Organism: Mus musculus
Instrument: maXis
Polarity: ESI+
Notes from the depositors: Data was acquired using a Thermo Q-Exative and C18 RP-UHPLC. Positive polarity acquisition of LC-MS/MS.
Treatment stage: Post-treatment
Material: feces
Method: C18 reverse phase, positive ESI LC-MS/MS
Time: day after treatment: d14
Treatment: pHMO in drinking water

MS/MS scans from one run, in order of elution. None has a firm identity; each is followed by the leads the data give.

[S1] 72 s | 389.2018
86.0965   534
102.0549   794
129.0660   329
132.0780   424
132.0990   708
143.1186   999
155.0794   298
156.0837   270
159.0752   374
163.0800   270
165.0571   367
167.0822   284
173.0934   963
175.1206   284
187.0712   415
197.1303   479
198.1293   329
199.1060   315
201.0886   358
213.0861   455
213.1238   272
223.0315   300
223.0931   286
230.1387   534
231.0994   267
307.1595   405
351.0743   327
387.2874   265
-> Small ions: 143.1186 C7H15N2O+, 102.0549 C4H8NO2+, 86.0965 C5H12N+. Possible markers: 86.0965 (leucine or isoleucine immonium).

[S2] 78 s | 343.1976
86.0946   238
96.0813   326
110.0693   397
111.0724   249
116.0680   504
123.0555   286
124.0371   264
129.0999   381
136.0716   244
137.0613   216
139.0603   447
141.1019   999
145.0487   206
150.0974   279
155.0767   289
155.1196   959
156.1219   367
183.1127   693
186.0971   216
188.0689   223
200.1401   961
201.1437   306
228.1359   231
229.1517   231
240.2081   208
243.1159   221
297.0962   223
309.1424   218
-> Ion formula probably C15H27N4O5+. The call may need more than this one scan. Confidence 0.55.
Assigned peaks: m/z 96.0813 C6H10N+; m/z 123.0555 C6H7N2O+; m/z 136.0716 C3H10N3O3+; m/z 141.1019 C7H13N2O+; m/z 145.0487 C6H9O4+ (loss of C9H18N4O); m/z 183.1127 C9H15N2O2+ (loss of C6H12N2O3); m/z 200.1401 C9H18N3O2+ (loss of C6H9NO3); m/z 240.2081 C13H26N3O+ (loss of C2HNO4)

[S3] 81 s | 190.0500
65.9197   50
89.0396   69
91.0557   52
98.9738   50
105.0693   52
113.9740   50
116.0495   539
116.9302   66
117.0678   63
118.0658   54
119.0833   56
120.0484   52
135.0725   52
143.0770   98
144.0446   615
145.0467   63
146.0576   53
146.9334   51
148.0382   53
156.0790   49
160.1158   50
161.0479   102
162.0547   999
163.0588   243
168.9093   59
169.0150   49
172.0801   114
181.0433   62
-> Likely Kynurenic acid, O=C(O)c1cc(=O)c2ccccc2[nH]1 (C10H7NO3, [M+H]+). Likely class: Quinolines and derivatives. Confidence 0.73.
Assigned peaks: m/z 89.0396 C7H5+ (loss of C3H3NO3); m/z 116.0495 C8H6N+ (loss of C2H2O3); m/z 118.0658 C8H8N+ (loss of C2O3); m/z 144.0446 C9H6NO+ (loss of CH2O2); m/z 148.0382 C8H6NO2+ (loss of C2H2O); m/z 162.0547 C9H8NO2+ (loss of CO)
Ranked candidates for C10H7NO3 [M+H]+: Kynurenic acid, O=C(O)c1cc(=O)c2ccccc2[nH]1 (0.73); 8-hydroxy-2-quinolinecarboxylic acid, O=C(O)c1ccc2cccc(O)c2n1 (0.05); not listed (0.22)

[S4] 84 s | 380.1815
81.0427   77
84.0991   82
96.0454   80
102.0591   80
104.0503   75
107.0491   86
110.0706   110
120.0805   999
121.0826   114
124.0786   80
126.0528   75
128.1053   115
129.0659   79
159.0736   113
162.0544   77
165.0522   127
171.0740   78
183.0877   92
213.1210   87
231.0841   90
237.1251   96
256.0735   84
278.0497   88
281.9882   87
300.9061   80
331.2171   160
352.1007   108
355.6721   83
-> Small ions: 120.0805 C8H10N+, 104.0503 C7H6N+, 96.0454 C5H6NO+. Possible markers: 120.0805 (phenylalanine immonium).

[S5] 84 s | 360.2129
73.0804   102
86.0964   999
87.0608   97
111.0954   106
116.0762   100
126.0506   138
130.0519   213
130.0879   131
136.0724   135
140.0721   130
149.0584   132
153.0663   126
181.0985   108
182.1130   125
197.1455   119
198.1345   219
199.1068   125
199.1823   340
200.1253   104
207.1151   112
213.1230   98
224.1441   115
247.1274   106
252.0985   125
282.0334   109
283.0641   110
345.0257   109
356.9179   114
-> Small ions: 86.0964 C5H12N+. Possible markers: 86.0964 (leucine or isoleucine immonium).

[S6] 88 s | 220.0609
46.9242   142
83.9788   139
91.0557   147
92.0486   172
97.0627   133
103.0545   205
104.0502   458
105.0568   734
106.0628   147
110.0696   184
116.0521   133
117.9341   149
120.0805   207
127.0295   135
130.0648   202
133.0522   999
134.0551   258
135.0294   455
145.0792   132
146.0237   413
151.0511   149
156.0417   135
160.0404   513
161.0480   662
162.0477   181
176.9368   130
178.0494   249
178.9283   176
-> Ion C11H10NO4+, likely [M+H]+ of C11H9NO4; structure open. Confidence 0.70.
Assigned peaks: m/z 92.0486 C6H6N+ (loss of C5H4O4); m/z 103.0545 C8H7+ (loss of C3H3NO4); m/z 104.0502 C7H6N+ (loss of C4H4O4); m/z 120.0805 C8H10N+ (loss of C3O4); m/z 130.0648 C9H8N+ (loss of C2H2O4); m/z 160.0404 C9H6NO2+ (loss of C2H4O2); m/z 178.0494 C9H8NO3+ (loss of C2H2O)

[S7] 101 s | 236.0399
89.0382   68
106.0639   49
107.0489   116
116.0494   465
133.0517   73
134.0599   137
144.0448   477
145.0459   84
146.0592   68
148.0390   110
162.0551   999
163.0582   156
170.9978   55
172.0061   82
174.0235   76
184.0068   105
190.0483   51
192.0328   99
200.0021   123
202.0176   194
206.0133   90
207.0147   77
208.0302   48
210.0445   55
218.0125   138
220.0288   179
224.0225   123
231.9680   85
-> No confident match or formula.

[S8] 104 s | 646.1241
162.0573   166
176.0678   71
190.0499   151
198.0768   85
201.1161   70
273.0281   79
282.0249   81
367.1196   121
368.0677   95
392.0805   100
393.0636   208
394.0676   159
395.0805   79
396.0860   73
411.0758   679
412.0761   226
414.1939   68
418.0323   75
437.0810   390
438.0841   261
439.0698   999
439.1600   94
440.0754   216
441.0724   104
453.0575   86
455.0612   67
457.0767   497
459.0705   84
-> Formula candidates: C29H28NO14S+ (100% of fragment height).

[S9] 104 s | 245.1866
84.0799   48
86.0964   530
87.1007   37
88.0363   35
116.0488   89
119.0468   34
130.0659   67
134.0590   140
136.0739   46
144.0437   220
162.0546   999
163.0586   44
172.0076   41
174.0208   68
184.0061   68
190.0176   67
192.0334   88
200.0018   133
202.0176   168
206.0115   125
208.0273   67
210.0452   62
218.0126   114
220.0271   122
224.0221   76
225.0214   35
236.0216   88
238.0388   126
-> Small ions: 86.0964 C5H12N+. Possible markers: 86.0964 (leucine or isoleucine immonium).

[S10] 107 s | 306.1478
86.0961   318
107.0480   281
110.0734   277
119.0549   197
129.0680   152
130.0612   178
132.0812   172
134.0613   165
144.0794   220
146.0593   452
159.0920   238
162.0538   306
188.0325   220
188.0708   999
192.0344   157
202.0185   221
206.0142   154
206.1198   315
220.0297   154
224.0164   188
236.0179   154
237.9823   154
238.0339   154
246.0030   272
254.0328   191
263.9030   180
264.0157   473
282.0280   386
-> Small ions: 132.0812 C9H10N+, 86.0961 C5H12N+. Possible markers: 86.0961 (leucine or isoleucine immonium).

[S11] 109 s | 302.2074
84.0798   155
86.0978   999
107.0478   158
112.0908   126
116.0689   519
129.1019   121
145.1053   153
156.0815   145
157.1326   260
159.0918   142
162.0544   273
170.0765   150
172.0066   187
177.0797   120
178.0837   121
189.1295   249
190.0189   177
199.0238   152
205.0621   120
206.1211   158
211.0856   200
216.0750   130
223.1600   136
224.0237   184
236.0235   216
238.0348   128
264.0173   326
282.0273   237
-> Ion formula probably C14H28N3O4+. The call may need more than this one scan. Much of the strong signal is not assigned to this ion.

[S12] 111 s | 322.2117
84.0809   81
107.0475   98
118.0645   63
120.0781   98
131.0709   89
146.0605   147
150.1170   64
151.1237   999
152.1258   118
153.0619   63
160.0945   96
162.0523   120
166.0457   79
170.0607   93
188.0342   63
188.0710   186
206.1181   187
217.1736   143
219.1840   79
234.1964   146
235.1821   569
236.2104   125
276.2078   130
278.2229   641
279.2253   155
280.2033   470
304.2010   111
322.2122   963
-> Ion formula probably C17H28N3O3+. Confidence 0.77.
Assigned peaks: m/z 84.0809 C5H10N+; m/z 118.0645 C8H8N+; m/z 131.0709 C6H11O3+ (loss of C11H17N3); m/z 146.0605 C9H8NO+ (loss of C8H20N2O2); m/z 151.1237 C9H15N2+ (loss of C8H13NO3); m/z 170.0607 C11H8NO+ (loss of C6H20N2O2); m/z 206.1181 C12H16NO2+ (loss of C5H12N2O); m/z 219.1840 C14H23N2+ (loss of C3H5NO3); m/z 234.1964 C14H24N3+ (loss of C3H4O3); m/z 235.1821 C14H23N2O+ (loss of C3H5NO2); m/z 236.2104 C14H26N3+ (loss of C3H2O3); m/z 276.2078 C16H26N3O+ (loss of CH2O2); m/z 278.2229 C16H28N3O+ (loss of CO2); m/z 304.2010 C17H26N3O2+ (loss of H2O); m/z 322.2122 C17H28N3O3+ (precursor)
Ranked candidates for C17H27N3O3 [M+H]+: CC(=O)NC(CCCCNCCCCc1cccnc1)C(=O)O (in silico) (0.16); not listed (0.84)

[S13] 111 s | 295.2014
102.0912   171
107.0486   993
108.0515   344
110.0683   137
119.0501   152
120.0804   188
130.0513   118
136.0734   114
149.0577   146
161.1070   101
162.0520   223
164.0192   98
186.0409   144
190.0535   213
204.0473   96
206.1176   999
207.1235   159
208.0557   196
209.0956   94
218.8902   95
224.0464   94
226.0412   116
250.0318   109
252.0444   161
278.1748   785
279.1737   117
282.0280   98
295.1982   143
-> Ion C16H27N2O3+, likely [M+H]+ of C16H26N2O3; structure open. Confidence 0.83.
Assigned peaks: m/z 102.0912 C5H12NO+ (loss of C11H15NO2); m/z 107.0486 C7H7O+ (loss of C9H20N2O2); m/z 119.0501 C8H7O+ (loss of C8H20N2O2); m/z 120.0804 C8H10N+ (loss of C8H17NO3); m/z 161.1070 C10H13N2+ (loss of C6H14O3); m/z 206.1176 C12H16NO2+ (loss of C4H11NO); m/z 278.1748 C16H24NO3+ (loss of NH3); m/z 295.1982 C16H27N2O3+ (precursor)

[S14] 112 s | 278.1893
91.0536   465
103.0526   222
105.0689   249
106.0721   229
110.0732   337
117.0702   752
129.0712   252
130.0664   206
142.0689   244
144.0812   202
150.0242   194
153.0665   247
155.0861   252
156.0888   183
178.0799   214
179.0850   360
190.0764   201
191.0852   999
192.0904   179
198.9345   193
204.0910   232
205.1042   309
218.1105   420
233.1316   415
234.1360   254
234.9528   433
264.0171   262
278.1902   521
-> Ion formula C20H24N+; adduct and structure open. Much of the strong signal is not assigned to this ion.

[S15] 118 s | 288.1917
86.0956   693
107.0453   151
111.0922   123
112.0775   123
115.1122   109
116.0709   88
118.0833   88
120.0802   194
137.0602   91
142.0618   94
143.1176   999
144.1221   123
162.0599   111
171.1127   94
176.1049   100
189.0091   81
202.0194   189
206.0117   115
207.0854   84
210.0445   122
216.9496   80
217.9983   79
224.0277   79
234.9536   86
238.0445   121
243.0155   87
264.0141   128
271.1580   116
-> Ion formula probably C13H26N3O4+. Confidence 0.53.
Assigned peaks: m/z 86.0956 C5H12N+; m/z 107.0453 C2H7N2O3+ (loss of C11H19NO); m/z 111.0922 C6H11N2+ (loss of C7H15NO4); m/z 115.1122 C7H15O+ (loss of C6H11N3O3); m/z 116.0709 C5H10NO2+ (loss of C8H16N2O2); m/z 120.0802 C8H10N+ (loss of C5H16N2O4); m/z 137.0602 C8H9O2+ (loss of C5H17N3O2); m/z 142.0618 C5H8N3O2+ (loss of C8H18O2); m/z 143.1176 C7H15N2O+ (loss of C6H11NO3); m/z 171.1127 C8H15N2O2+ (loss of C5H11NO2)
Ranked candidates for C13H25N3O4 [M+H]+: Gly-Leu-Val, CC(C)CC(NC(=O)CN)C(=O)NC(C(=O)O)C(C)C (0.15); Gly-Ile-Val, CCC(C)C(NC(=O)CN)C(=O)NC(C(=O)O)C(C)C (0.11); not listed (0.74)

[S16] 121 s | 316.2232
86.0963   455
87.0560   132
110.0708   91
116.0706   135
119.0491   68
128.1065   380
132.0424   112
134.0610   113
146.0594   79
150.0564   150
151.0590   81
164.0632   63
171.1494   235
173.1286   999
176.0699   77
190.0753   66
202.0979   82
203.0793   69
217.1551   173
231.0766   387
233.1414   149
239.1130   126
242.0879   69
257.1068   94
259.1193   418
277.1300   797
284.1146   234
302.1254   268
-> Ion formula probably C15H30N3O4+. Confidence 0.69.
Assigned peaks: m/z 86.0963 C5H12N+; m/z 87.0560 C3H7N2O+; m/z 110.0708 C5H8N3+; m/z 116.0706 C5H10NO2+; m/z 119.0491 C8H7O+ (loss of C7H23N3O3); m/z 128.1065 C7H14NO+ (loss of C8H16N2O3); m/z 134.0610 C8H8NO+ (loss of C7H22N2O3); m/z 146.0594 C9H8NO+ (loss of C6H22N2O3); m/z 171.1494 C9H19N2O+ (loss of C6H11NO3); m/z 173.1286 C8H17N2O2+ (loss of C7H13NO2); m/z 217.1551 C10H21N2O3+ (loss of C5H9NO)

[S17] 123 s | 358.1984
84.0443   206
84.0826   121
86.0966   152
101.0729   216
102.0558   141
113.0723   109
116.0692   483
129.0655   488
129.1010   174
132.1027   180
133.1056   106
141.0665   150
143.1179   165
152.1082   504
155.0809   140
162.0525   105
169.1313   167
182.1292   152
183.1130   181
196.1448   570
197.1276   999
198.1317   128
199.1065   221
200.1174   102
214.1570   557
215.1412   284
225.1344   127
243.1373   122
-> Ion formula probably C16H28N3O6+. The call may need more than this one scan. Confidence 0.68.
Assigned peaks: m/z 84.0443 C4H6NO+; m/z 86.0966 C5H12N+; m/z 102.0558 C4H8NO2+; m/z 116.0692 C5H10NO2+; m/z 129.0655 C5H9N2O2+; m/z 129.1010 C6H13N2O+; m/z 132.1027 C6H14NO2+; m/z 141.0665 C6H9N2O2+; m/z 143.1179 C7H15N2O+; m/z 152.1082 C9H14NO+; m/z 155.0809 C7H11N2O2+; m/z 182.1292 C9H16N3O+ (loss of C7H12O5); m/z 183.1130 C9H15N2O2+ (loss of C7H13NO4); m/z 196.1448 C10H18N3O+ (loss of C6H10O5); m/z 197.1276 C10H17N2O2+ (loss of C6H11NO4); m/z 199.1065 C9H15N2O3+ (loss of C7H13NO3); m/z 225.1344 C9H21O6+ (loss of C7H7N3)
Ranked candidates for C16H27N3O6 [M+H]+: Ile-Glu-Pro, CCC(C)C(N)C(=O)NC(CCC(=O)O)C(=O)N1CCCC1C(=O)O (0.17); Leu-Glu-Pro, CC(C)CC(N)C(=O)NC(CCC(=O)O)C(=O)N1CCCC1C(=O)O (0.05); not listed (0.78)

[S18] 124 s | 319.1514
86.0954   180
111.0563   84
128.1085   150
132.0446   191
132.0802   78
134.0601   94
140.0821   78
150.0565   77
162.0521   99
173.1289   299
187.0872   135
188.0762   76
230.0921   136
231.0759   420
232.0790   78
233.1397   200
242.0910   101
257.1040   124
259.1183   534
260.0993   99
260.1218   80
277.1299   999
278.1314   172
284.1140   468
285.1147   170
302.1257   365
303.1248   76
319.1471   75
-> Ion formula probably C14H19N6O3+. A better scan would help confirm this. Confidence 0.75.
Assigned peaks: m/z 86.0954 C5H12N+; m/z 111.0563 C5H7N2O+; m/z 132.0446 C8H6NO+ (loss of C6H13N5O2); m/z 132.0802 C9H10N+ (loss of C5H9N5O3); m/z 134.0601 C8H8NO+ (loss of C6H11N5O2); m/z 140.0821 C6H10N3O+ (loss of C8H9N3O2); m/z 187.0872 C11H11N2O+ (loss of C3H8N4O2); m/z 188.0762 C5H10N5O3+ (loss of C9H9N); m/z 230.0921 C12H12N3O2+ (loss of C2H7N3O); m/z 231.0759 C12H11N2O3+ (loss of C2H8N4); m/z 233.1397 C12H17N4O+ (loss of C2H2N2O2); m/z 257.1040 C13H13N4O2+ (loss of CH6N2O); m/z 259.1183 C13H15N4O2+ (loss of CH4N2O); m/z 277.1299 C13H17N4O3+ (loss of CH2N2); m/z 284.1140 C14H14N5O2+ (loss of H2O + NH3); m/z 302.1257 C14H16N5O3+ (loss of NH3)

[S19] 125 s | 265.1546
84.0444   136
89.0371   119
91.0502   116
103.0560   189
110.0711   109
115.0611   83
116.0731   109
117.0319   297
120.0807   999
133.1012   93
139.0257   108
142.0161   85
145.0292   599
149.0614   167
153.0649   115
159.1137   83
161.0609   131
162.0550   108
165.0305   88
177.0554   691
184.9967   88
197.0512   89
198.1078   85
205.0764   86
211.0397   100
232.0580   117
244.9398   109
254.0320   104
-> Ion C14H21N2O3+, likely [M+H]+ of C14H20N2O3; structure open. Confidence 0.76.
Assigned peaks: m/z 84.0444 C4H6NO+ (loss of C10H15NO2); m/z 91.0502 C2H7N2O2+ (loss of C12H14O); m/z 120.0807 C8H10N+ (loss of C6H11NO3); m/z 133.1012 C10H13+ (loss of C4H8N2O3); m/z 145.0292 C9H5O2+ (loss of C5H16N2O); m/z 153.0649 C7H9N2O2+ (loss of C7H12O); m/z 159.1137 C7H15N2O2+ (loss of C7H6O); m/z 161.0609 C10H9O2+ (loss of C4H12N2O); m/z 162.0550 C9H8NO2+ (loss of C5H13NO); m/z 165.0305 C7H5N2O3+ (loss of C7H16); m/z 177.0554 C10H9O3+ (loss of C4H12N2)
Ranked candidates for C14H20N2O3 [M+H]+: Feruloylputrescine, COc1cc(C=CC(=O)NCCCCN)ccc1O (0.14); COc1ccc(C=CC(=O)NCCCCN)cc1O (0.06); not listed (0.80)
